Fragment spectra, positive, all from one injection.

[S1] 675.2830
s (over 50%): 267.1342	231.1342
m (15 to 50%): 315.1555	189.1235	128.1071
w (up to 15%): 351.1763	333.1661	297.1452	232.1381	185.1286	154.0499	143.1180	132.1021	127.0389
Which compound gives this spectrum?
By mass alone: 154.0499 C7H8NO3+, 143.1180 C7H15N2O+, 132.1021 C6H14NO2+, 128.1071 C7H14NO+, 127.0389 C6H7O3+. Retention 0.7 min.

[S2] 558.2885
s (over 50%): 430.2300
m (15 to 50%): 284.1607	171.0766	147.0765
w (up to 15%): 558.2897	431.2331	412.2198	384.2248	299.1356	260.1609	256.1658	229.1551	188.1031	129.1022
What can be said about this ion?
Likely formula C23H39N7O9 ([M+H]+, ion C23H40N7O9+). A better scan would help confirm this. Retention 0.8 min.
Peak formulas, by exact mass: m/z 147.0765 C5H11N2O3+; m/z 171.0766 C7H11N2O3+; m/z 188.1031 C7H14N3O3+; m/z 229.1551 C11H21N2O3+; m/z 256.1658 C12H22N3O3+; m/z 260.1609 C11H22N3O4+; m/z 284.1607 C13H22N3O4+; m/z 299.1356 C12H19N4O5+; m/z 384.2248 C17H30N5O5+; m/z 412.2198 C18H30N5O6+; m/z 430.2300 C18H32N5O7+; m/z 558.2897 C23H40N7O9+ (precursor)

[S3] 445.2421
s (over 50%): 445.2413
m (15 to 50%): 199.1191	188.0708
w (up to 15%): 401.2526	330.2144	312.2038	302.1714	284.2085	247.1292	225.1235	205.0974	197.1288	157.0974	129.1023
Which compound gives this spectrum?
Likely formula C21H34N4O5 ([M+Na]+, ion C21H34N4NaO5+). This ion alone may not settle the call. Retention 1.1 min.
Peak formulas, by exact mass: m/z 157.0974 C7H13N2O2+; m/z 188.0708 C11H10NO2+; m/z 197.1288 C10H17N2O2+; m/z 199.1191 C8H15N4O2+; m/z 205.0974 C11H13N2O2+; m/z 225.1235 C11H17N2O3+; m/z 247.1292 C10H19N2O5+; m/z 302.1714 C13H24N3O5+; m/z 312.2038 C17H27N3NaO+; m/z 330.2144 C17H29N3NaO2+; m/z 401.2526 C20H34N4NaO3+; m/z 445.2413 C21H34N4NaO5+ (precursor)

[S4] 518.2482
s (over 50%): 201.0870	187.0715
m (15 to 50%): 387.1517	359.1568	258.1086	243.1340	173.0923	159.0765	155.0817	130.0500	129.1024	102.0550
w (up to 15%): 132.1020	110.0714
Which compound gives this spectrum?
By mass alone: 173.0923 C7H13N2O3+, 159.0765 C6H11N2O3+, 155.0817 C7H11N2O2+, 132.1020 C6H14NO2+, 130.0500 C5H8NO3+, 110.0714 C5H8N3+, 102.0550 C4H8NO2+. Retention 1.5 min.

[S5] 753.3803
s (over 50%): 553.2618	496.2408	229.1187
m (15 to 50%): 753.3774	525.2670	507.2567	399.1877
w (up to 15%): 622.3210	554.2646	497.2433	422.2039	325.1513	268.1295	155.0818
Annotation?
By mass alone: 155.0818 C7H11N2O2+. Retention 1.8 min.

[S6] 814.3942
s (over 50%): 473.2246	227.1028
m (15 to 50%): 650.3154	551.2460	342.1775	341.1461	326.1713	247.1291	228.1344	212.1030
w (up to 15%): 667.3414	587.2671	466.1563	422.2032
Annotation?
Not annotated. Retention 1.9 min.

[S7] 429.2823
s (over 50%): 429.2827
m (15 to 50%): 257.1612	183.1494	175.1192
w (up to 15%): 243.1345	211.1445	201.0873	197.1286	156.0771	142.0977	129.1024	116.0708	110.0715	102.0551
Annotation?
Likely formula C19H36N6O5 ([M+H]+, ion C19H37N6O5+). A better scan would help confirm this. Retention 2.0 min.
Peak formulas, by exact mass: m/z 102.0551 C4H8NO2+; m/z 110.0715 C5H8N3+; m/z 116.0708 C5H10NO2+; m/z 142.0977 C6H12N3O+; m/z 156.0771 C6H10N3O2+; m/z 175.1192 C6H15N4O2+; m/z 183.1494 C10H19N2O+; m/z 197.1286 C10H17N2O2+; m/z 201.0873 C8H13N2O4+; m/z 211.1445 C11H19N2O2+; m/z 243.1345 C11H19N2O4+; m/z 257.1612 C11H21N4O3+; m/z 429.2827 C19H37N6O5+ (precursor)

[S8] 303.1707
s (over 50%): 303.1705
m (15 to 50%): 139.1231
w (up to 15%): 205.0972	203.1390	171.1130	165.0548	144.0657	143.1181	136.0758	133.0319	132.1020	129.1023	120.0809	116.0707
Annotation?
Ion formula probably C17H23N2O3+. Retention 2.0 min.
Peak formulas, by exact mass: m/z 116.0707 C5H10NO2+; m/z 132.1020 C6H14NO2+; m/z 136.0758 C8H10NO+; m/z 139.1231 C8H15N2+; m/z 143.1181 C7H15N2O+; m/z 144.0657 C6H10NO3+; m/z 165.0548 C9H9O3+; m/z 171.1130 C8H15N2O2+; m/z 203.1390 C9H19N2O3+; m/z 205.0972 C11H13N2O2+; m/z 303.1705 C17H23N2O3+ (precursor)

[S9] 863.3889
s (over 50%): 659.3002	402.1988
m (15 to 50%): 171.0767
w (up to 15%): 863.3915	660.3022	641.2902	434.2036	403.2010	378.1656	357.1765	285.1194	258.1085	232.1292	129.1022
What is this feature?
By mass alone: 171.0767 C7H11N2O3+. Retention 2.2 min.

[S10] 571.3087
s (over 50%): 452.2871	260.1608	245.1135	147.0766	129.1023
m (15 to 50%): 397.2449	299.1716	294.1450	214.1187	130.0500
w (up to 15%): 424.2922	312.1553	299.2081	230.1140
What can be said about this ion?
Likely formula C25H42N6O9 ([M+H]+, ion C25H43N6O9+). Retention 2.3 min.
Peak formulas, by exact mass: m/z 130.0500 C5H8NO3+; m/z 147.0766 C5H11N2O3+; m/z 214.1187 C9H16N3O3+; m/z 230.1140 C9H16N3O4+; m/z 245.1135 C10H17N2O5+; m/z 260.1608 C11H22N3O4+; m/z 294.1450 C14H20N3O4+; m/z 299.1716 C13H23N4O4+; m/z 299.2081 C14H27N4O3+; m/z 312.1553 C14H22N3O5+

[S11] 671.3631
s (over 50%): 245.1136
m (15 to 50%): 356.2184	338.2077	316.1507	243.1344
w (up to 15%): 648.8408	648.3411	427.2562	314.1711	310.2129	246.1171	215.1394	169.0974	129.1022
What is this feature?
By mass alone: 169.0974 C8H13N2O2+. Retention 2.3 min.

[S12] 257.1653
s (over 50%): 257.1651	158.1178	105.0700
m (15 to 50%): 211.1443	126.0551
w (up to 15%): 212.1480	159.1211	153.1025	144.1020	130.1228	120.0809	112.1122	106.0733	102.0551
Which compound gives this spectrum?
By mass alone: 112.1122 C7H14N+, 105.0700 C8H9+. Retention 2.5 min.

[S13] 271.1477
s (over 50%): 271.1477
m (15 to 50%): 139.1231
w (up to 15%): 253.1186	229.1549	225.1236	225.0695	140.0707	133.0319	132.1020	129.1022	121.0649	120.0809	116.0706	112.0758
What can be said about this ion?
By mass alone: 140.0707 C7H10NO2+, 139.1231 C8H15N2+, 116.0706 C5H10NO2+, 112.0758 C6H10NO+. Ranked ion formulas (unconfirmed): C13H23N2O2S+, score 0.40. Retention 2.6 min.

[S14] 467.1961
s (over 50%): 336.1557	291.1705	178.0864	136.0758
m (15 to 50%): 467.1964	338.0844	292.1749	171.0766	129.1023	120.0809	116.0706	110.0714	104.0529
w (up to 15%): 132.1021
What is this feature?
By mass alone: 171.0766 C7H11N2O3+, 136.0758 C8H10NO+, 132.1021 C6H14NO2+, 116.0706 C5H10NO2+, 110.0714 C5H8N3+. Ranked ion formulas (unconfirmed): C21H31N4O6S+, score 0.33. Retention 2.6 min.

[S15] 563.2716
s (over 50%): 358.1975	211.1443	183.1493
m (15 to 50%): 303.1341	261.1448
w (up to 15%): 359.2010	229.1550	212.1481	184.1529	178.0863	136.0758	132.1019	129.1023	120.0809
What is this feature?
Ion formula probably C27H39N4O9+. Retention 3.0 min.
Peak formulas, by exact mass: m/z 132.1019 C6H14NO2+; m/z 136.0758 C8H10NO+; m/z 178.0863 C10H12NO2+; m/z 183.1493 C10H19N2O+; m/z 211.1443 C11H19N2O2+; m/z 229.1550 C11H21N2O3+; m/z 261.1448 C11H21N2O5+; m/z 303.1341 C16H19N2O4+; m/z 358.1975 C16H28N3O6+

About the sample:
Sample origin: Bacillus sp. BK450
Instrument: Q Exactive
Material: culture supernatant
Medium: R2A
Strain: Bacillus sp. BK450
Extract: methanol-water (1:1)
Method: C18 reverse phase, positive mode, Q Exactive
Project: Populus trees 153 microbial isolates
Tags: Populus tree, Plant-microbiome
